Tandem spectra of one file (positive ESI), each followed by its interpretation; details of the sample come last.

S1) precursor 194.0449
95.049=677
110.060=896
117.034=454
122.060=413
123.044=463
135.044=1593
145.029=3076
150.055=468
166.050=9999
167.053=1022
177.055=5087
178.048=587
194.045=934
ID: Precursor loses CO to 166.050. Composition C9H8NO4+; not identified further. Confidence 1.00. Observed at 147 s.
Chance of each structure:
- DIMBOA, COc1ccc2c(c1)OC(O)C(=O)N2O as [M+H-H2O]+ (0.30)
- 6-methoxy-2-oxo-1,3-benzoxazole-3-carbaldehyde, COc1ccc2c(c1)oc(=O)n2C=O as [M+H]+ (0.05)
- other (0.65)

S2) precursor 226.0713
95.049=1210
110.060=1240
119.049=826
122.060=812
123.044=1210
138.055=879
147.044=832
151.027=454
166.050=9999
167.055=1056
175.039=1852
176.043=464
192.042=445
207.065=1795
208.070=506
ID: Precursor loses C2H4O2 to 166.050. Likely HDMBOA, COc1ccc2c(c1)OC(O)C(=O)N2OC or a close isomer (C10H11NO5, [M+H]+). Confidence 0.71. Observed at 147 s.
Chance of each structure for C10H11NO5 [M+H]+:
- HDMBOA, COc1ccc2c(c1)OC(O)C(=O)N2OC (0.17)
- other (0.83)

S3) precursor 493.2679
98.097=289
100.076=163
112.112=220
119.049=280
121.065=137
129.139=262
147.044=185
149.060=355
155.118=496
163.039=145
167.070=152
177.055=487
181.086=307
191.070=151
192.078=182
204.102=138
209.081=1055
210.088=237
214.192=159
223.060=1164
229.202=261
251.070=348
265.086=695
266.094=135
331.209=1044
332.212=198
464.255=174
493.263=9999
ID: Fragments with one fitting formula: 129.139 C7H17N2+, 121.065 C8H9O+, 112.112 C7H14N+, 98.097 C6H12N+. Observed at 148 s.

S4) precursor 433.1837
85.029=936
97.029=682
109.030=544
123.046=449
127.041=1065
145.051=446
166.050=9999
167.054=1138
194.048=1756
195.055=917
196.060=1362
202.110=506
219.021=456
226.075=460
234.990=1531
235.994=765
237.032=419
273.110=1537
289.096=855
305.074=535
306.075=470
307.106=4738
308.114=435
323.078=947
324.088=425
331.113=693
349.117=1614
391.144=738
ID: Best ion formula, uncertain: C18H29N2O10+. A better scan would help confirm this. Confidence 0.61. Observed at 148 s.

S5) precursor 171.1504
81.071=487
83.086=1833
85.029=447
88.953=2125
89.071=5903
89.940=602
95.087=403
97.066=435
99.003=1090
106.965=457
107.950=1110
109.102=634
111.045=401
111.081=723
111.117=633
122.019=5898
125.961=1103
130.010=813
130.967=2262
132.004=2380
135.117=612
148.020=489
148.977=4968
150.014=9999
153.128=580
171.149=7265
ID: Fragments with one fitting formula: 111.117 C8H15+, 111.081 C7H11O+, 89.071 C3H9N2O+, 83.086 C6H11+. Observed at 149 s.

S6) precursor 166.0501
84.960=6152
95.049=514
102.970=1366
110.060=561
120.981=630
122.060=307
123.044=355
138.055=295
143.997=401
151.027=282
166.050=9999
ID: Composition C8H8NO3+; not identified further. Possibly formed in the source. Observed at 151 s.

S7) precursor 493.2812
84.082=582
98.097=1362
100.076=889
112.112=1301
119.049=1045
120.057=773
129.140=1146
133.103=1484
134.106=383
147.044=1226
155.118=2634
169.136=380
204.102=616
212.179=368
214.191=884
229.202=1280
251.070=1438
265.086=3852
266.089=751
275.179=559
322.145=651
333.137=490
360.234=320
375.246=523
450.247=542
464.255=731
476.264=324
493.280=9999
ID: Tentatively O=C1C2c3cc(ccc3OC2c2ccc(O)cc2)C2CC(O)=NCCCN1CCCCNCCCN2 or a related isomer (C28H36N4O4, [M+H]+). Confidence 0.52. Observed at 156 s.
Chance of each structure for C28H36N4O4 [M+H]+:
- O=C1C2c3cc(ccc3OC2c2ccc(O)cc2)C2CC(O)=NCCCN1CCCCNCCCN2 (0.37)
- O=C1CC2NCCCCNCCCN(CCCN1)C(=O)C1c3cc2ccc3OC1c1ccc(O)cc1 (0.08)
- O=C1CC2NCCCNCCCCN(CCCN1)C(=O)C=Cc1ccc(O)c(c1)Oc1ccc2cc1 (0.08)
- O=C1CC2NCCCNCCCCN(CCCN1)C(=O)C1c3c(cccc32)OC1c1ccc(O)cc1 (0.06)
- other (0.41)

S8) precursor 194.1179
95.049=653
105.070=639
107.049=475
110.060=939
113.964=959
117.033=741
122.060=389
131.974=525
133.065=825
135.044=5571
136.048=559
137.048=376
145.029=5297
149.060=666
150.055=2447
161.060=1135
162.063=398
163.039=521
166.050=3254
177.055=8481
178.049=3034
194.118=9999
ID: Precursor loses C3H9N to 135.044. Composition C11H16NO2+; not identified further. A better scan would help confirm this. Much of the strong signal is not assigned to this ion. Observed at 156 s.

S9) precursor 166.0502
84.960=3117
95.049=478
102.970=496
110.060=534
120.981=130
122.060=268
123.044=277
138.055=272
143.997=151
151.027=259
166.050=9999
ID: Composition C8H8NO3+; not identified further. Possibly formed in the source. Observed at 156 s.

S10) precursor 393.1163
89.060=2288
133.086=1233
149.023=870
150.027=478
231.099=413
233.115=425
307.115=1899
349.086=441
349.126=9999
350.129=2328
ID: Precursor loses CO2 to 349.126, C3H2O3 to 307.115. Fragments with one fitting formula: 89.060 C4H9O2+. Observed at 160 s.

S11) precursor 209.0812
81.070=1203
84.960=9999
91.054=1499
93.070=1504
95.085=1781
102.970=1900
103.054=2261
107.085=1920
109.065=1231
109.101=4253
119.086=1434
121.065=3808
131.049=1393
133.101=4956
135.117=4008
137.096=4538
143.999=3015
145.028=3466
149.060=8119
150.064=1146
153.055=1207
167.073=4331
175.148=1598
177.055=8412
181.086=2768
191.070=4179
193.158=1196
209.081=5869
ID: Precursor loses H2O to 191.070, CO to 181.086, CH4O to 177.055, C2H4O2 to 149.060. Composition C11H13O4+; not identified further. Confidence 0.95. Observed at 162 s.
Chance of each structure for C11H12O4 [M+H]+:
- Sinapaldehyde, COc1cc(C=CC=O)cc(OC)c1O (0.08)
- Methyl ferulate, COC(=O)C=Cc1ccc(O)c(OC)c1 (0.08)
- other (0.84)

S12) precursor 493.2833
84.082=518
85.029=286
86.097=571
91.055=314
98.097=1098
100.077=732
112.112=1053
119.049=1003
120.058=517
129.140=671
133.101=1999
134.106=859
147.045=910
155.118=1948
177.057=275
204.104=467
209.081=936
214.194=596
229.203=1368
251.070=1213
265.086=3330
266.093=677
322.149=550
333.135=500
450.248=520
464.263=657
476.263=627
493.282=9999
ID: C28H37N4O4+; most likely C28H36N4O4 as [M+H]+. No structure assigned. A better scan would help confirm this. Confidence 0.80. Observed at 162 s.
Chance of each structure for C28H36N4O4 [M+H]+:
- O=C1C2c3cc(ccc3OC2c2ccc(O)cc2)C2CC(O)=NCCCN1CCCCNCCCN2 (0.27)
- O=C1CC2NCCCCNCCCN(CCCN1)C(=O)C1c3cc2ccc3OC1c1ccc(O)cc1 (0.06)
- O=C1CC2NCCCNCCCCN(CCCN1)C(=O)C=Cc1ccc(O)c(c1)Oc1ccc2cc1 (0.06)
- O=C1CC2NCCCNCCCCN(CCCN1)C(=O)C1c3c(cccc32)OC1c1ccc(O)cc1 (0.05)
- other (0.56)

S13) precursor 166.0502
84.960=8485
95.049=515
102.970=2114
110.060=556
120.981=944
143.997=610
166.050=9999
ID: Reads as calcium adduct ion (CaC2H12N3O3+). Confidence 0.59. Observed at 162 s.

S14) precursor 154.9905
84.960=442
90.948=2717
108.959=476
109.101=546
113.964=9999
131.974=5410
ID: Reads as inorganic or metal-containing ion. Confidence 0.80. Observed at 163 s.

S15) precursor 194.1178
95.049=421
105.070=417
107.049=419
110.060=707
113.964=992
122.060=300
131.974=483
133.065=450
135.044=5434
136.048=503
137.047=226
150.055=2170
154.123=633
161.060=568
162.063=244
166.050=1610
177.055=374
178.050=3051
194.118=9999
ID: Precursor loses C3H9N to 135.044. C11H16NO2+; most likely C11H15NO2 as [M+H]+. No structure assigned. Confidence 0.71. Observed at 164 s.

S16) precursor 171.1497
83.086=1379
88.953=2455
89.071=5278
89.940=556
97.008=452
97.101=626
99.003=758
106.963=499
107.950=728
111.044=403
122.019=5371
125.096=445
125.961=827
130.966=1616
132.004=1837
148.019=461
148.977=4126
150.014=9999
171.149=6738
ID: Best ion formula, uncertain: C9H19N2O+. The call may need more than this one scan. Much of the strong signal is not assigned to this ion. Observed at 166 s.

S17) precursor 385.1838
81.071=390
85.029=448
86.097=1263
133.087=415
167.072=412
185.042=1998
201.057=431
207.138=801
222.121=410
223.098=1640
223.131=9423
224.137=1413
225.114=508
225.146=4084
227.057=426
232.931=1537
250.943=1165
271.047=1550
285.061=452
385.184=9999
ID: Precursor loses C6H10O5 to 223.131. Fragments with one fitting formula: 86.097 C5H12N+. Observed at 167 s.

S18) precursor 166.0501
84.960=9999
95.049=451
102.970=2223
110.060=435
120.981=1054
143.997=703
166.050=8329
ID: Reads as calcium adduct ion (CaC2H12N3O3+). Confidence 0.59. Observed at 169 s.

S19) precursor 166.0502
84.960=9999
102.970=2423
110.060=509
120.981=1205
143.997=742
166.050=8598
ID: Reads as calcium adduct ion (CaC2H12N3O3+). Confidence 0.59. Observed at 175 s.

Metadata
Organism or sample type: Zea mays with Bacillus subtilis
Mass spectrometer: Q-Exactive
Preparation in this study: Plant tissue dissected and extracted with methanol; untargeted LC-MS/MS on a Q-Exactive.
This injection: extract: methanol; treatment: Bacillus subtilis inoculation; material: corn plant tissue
Dataset: Corn-Bacillus Interaction V
